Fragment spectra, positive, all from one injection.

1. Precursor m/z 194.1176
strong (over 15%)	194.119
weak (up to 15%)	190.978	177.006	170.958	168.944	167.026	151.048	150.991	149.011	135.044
Ion formula probably C11H16NO2+. Elutes at 9.7 min.

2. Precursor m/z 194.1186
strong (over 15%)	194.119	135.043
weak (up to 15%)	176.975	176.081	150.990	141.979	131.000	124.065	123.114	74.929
Ion formula probably C11H16NO2+. This scan alone may not settle the call. Elutes at 9.7 min.

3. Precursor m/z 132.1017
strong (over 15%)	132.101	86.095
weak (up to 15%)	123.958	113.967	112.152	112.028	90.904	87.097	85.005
Likely formula C6H13NO2 ([M+H]+, ion C6H14NO2+). Likely class: Carboxylic acids and derivatives. This scan alone may not settle the call. Elutes at 8.8 min.
Peaks: 86.095 = C5H12N+ (loss of CH2O2) | 132.101 = precursor
Chance of each structure for C6H13NO2 [M+H]+: Leucine, CC(C)CC(N)C(=O)O, p=0.19 | Isoleucine, CCC(C)C(N)C(=O)O, p=0.04 | none of these, p=0.77

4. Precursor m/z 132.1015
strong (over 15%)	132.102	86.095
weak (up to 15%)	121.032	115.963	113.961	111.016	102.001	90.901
Tentatively Leucine, CC(C)CC(N)C(=O)O or a related isomer (C6H13NO2, [M+H]+). Likely class: Carboxylic acids and derivatives. Elutes at 8.9 min.
Peaks: 86.095 = C5H12N+ (loss of CH2O2) | 132.102 = precursor
Chance of each structure for C6H13NO2 [M+H]+: Leucine, CC(C)CC(N)C(=O)O, p=0.63 | Isoleucine, CCC(C)C(N)C(=O)O, p=0.06 | none of these, p=0.31

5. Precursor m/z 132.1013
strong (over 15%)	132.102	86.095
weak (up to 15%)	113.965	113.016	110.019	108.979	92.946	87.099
Tentatively Leucine, CC(C)CC(N)C(=O)O or a related isomer (C6H13NO2, [M+H]+). Likely class: Carboxylic acids and derivatives. Elutes at 9.1 min.
Peaks: 86.095 = C5H12N+ (loss of CH2O2) | 132.102 = precursor
Chance of each structure for C6H13NO2 [M+H]+: Leucine, CC(C)CC(N)C(=O)O, p=0.61 | Isoleucine, CCC(C)C(N)C(=O)O, p=0.07 | none of these, p=0.32

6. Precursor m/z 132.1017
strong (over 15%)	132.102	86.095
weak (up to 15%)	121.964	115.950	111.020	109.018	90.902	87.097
Tentatively Leucine, CC(C)CC(N)C(=O)O or a related isomer (C6H13NO2, [M+H]+). Likely class: Carboxylic acids and derivatives. This scan alone may not settle the call. Elutes at 9.4 min.
Peaks: 86.095 = C5H12N+ (loss of CH2O2) | 132.102 = precursor
Chance of each structure for C6H13NO2 [M+H]+: Leucine, CC(C)CC(N)C(=O)O, p=0.59 | Isoleucine, CCC(C)C(N)C(=O)O, p=0.05 | none of these, p=0.36

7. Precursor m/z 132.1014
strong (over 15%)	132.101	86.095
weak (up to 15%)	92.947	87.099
Ion formula probably C6H14NO2+. Elutes at 9.1 min.

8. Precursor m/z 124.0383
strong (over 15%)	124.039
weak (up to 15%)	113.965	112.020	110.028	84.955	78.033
Composition C6H6NO2+; not identified further. This scan alone may not settle the call. Elutes at 9.2 min.

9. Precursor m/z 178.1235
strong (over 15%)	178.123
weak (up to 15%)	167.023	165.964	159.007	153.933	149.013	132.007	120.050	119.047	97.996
Composition C11H16NO+; not identified further. This scan alone may not settle the call. Elutes at 9.3 min.

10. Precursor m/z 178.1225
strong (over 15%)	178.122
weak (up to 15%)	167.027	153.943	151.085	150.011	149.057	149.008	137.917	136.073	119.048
Composition C11H16NO+; not identified further. This scan alone may not settle the call. Elutes at 9.3 min.

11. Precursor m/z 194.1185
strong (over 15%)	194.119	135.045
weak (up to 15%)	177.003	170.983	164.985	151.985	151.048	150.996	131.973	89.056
Composition C11H16NO2+; not identified further. This scan alone may not settle the call. Elutes at 9.1 min.

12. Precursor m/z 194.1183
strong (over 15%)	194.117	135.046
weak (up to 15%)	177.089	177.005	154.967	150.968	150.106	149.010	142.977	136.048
Composition C11H16NO2+; not identified further. This scan alone may not settle the call. Elutes at 9.7 min.

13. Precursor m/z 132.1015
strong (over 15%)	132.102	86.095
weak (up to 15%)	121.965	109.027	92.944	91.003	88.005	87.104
Tentatively Leucine, CC(C)CC(N)C(=O)O or a related isomer (C6H13NO2, [M+H]+). Likely class: Carboxylic acids and derivatives. Elutes at 9.4 min.
Peaks: 86.095 = C5H12N+ (loss of CH2O2) | 132.102 = precursor
Chance of each structure for C6H13NO2 [M+H]+: Leucine, CC(C)CC(N)C(=O)O, p=0.70 | Isoleucine, CCC(C)C(N)C(=O)O, p=0.05 | none of these, p=0.25

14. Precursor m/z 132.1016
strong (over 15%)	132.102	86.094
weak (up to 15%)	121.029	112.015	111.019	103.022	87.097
Composition C6H14NO2+; not identified further. This scan alone may not settle the call. Elutes at 9.5 min.

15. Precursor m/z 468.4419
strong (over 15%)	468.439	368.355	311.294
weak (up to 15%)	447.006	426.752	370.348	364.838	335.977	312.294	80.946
Ion formula probably C29H58NO3+. Elutes at 9.4 min.

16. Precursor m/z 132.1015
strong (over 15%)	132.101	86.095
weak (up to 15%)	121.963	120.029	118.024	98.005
Ion formula probably C6H14NO2+. Elutes at 9.2 min.

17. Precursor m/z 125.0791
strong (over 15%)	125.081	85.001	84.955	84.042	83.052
Likely inorganic or metal-containing ion. This scan alone may not settle the call. Elutes at 9.2 min.

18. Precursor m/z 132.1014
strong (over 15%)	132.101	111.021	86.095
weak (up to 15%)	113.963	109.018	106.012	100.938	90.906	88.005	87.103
Tentatively Leucine, CC(C)CC(N)C(=O)O or a related isomer (C6H13NO2, [M+H]+). Likely class: Carboxylic acids and derivatives. This scan alone may not settle the call. Elutes at 9.6 min.
Peaks: 86.095 = C5H12N+ (loss of CH2O2) | 132.101 = precursor
Chance of each structure for C6H13NO2 [M+H]+: Leucine, CC(C)CC(N)C(=O)O, p=0.59 | Isoleucine, CCC(C)C(N)C(=O)O, p=0.05 | none of these, p=0.36

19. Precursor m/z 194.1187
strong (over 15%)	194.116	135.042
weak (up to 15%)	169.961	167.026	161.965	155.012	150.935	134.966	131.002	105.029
Composition C11H16NO2+; not identified further. This scan alone may not settle the call. Elutes at 9.1 min.

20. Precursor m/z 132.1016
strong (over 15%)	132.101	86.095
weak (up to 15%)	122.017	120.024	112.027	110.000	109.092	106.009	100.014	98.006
Tentatively Leucine, CC(C)CC(N)C(=O)O or a related isomer (C6H13NO2, [M+H]+). Likely class: Carboxylic acids and derivatives. This scan alone may not settle the call. Elutes at 9.6 min.
Peaks: 86.095 = C5H12N+ (loss of CH2O2) | 132.101 = precursor
Chance of each structure for C6H13NO2 [M+H]+: Leucine, CC(C)CC(N)C(=O)O, p=0.60 | Isoleucine, CCC(C)C(N)C(=O)O, p=0.05 | none of these, p=0.35

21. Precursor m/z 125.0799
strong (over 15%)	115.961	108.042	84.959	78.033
Likely inorganic or metal-containing ion. This scan alone may not settle the call. Elutes at 9.3 min.

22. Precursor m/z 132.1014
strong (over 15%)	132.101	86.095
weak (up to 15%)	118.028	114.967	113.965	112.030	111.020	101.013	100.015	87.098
Tentatively Leucine, CC(C)CC(N)C(=O)O or a related isomer (C6H13NO2, [M+H]+). Likely class: Carboxylic acids and derivatives. This scan alone may not settle the call. Elutes at 9.0 min.
Peaks: 86.095 = C5H12N+ (loss of CH2O2) | 132.101 = precursor
Chance of each structure for C6H13NO2 [M+H]+: Leucine, CC(C)CC(N)C(=O)O, p=0.52 | Isoleucine, CCC(C)C(N)C(=O)O, p=0.06 | none of these, p=0.42

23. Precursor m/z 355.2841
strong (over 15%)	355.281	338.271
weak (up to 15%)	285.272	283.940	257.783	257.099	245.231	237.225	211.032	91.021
Composition C21H39O4+; not identified further. This scan alone may not settle the call. Elutes at 9.2 min.

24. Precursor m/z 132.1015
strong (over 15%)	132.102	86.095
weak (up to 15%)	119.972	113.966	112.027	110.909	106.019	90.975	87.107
Tentatively Leucine, CC(C)CC(N)C(=O)O or a related isomer (C6H13NO2, [M+H]+). Likely class: Carboxylic acids and derivatives. This scan alone may not settle the call. Elutes at 9.1 min.
Peaks: 86.095 = C5H12N+ (loss of CH2O2) | 132.102 = precursor
Chance of each structure for C6H13NO2 [M+H]+: Leucine, CC(C)CC(N)C(=O)O, p=0.60 | Isoleucine, CCC(C)C(N)C(=O)O, p=0.05 | none of these, p=0.35

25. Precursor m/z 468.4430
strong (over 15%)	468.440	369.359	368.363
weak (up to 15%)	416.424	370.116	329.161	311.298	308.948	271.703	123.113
Ion formula probably C29H58NO3+. This scan alone may not settle the call. Elutes at 9.4 min.

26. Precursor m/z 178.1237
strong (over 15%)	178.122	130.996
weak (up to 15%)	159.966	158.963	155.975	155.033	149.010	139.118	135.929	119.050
Ion formula probably C11H16NO+. This scan alone may not settle the call. Elutes at 9.3 min.

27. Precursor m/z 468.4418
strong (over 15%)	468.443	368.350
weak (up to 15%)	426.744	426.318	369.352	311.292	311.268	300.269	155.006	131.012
Ion formula probably C29H58NO3+. Elutes at 9.4 min.

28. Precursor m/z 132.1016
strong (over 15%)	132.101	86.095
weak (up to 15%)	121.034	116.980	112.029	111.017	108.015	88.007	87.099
Tentatively Leucine, CC(C)CC(N)C(=O)O or a related isomer (C6H13NO2, [M+H]+). Likely class: Carboxylic acids and derivatives. This scan alone may not settle the call. Elutes at 8.9 min.
Peaks: 86.095 = C5H12N+ (loss of CH2O2) | 132.101 = precursor
Chance of each structure for C6H13NO2 [M+H]+: Leucine, CC(C)CC(N)C(=O)O, p=0.60 | Isoleucine, CCC(C)C(N)C(=O)O, p=0.05 | none of these, p=0.35

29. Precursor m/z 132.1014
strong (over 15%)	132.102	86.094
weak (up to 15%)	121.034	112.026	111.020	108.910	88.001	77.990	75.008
Composition C6H14NO2+; not identified further. This scan alone may not settle the call. Elutes at 9.4 min.

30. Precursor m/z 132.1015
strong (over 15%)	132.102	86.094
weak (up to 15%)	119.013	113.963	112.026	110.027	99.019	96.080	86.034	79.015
Composition C6H14NO2+; not identified further. Elutes at 8.9 min.

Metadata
Mass spectrometer: maXis
This injection: run type: blank; method: reverse phase C18, ESI positive, maXis Impact HD
Dataset: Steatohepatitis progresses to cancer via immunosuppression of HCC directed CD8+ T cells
